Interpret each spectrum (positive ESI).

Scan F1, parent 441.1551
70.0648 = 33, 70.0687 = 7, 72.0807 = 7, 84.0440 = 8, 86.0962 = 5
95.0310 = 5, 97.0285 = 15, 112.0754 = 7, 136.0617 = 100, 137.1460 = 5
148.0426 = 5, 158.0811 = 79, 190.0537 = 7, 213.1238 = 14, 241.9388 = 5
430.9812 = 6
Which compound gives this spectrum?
By mass alone: 158.0811 C7H12NO3+, 136.0617 C5H6N5+, 112.0754 C6H10NO+, 97.0285 C5H5O2+, 86.0962 C5H12N+, 84.0440 C4H6NO+, 72.0807 C4H10N+, 70.0648 C4H8N+. Ranked ion formulas (unconfirmed): C17H25N6O6S+ 0.14. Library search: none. Retention time: 144 s.

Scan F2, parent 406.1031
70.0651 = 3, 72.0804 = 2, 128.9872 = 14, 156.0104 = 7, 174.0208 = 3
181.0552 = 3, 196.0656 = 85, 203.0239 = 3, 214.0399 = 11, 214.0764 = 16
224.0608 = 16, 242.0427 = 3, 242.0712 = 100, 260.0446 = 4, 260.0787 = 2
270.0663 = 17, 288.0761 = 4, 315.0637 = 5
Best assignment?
No confident formula. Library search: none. Retention time: 148 s.

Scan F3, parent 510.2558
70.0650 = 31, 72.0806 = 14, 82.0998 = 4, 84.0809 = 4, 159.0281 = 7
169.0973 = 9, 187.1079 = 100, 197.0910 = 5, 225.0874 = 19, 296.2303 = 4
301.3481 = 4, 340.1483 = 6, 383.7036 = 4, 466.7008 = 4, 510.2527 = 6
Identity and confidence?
By mass alone: 169.0973 C8H13N2O2+, 72.0806 C4H10N+, 70.0650 C4H8N+. Ranked ion formulas (unconfirmed): C23H36N5O8+ 0.13. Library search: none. Retention time: 150 s.

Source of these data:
Organism: Amycolatopsis japonicum
Instrument: Orbitrap ID-X
Preparation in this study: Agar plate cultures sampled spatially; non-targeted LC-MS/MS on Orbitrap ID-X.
Genotype: EDDS gene deletion mutant
Setting: agar plate
Data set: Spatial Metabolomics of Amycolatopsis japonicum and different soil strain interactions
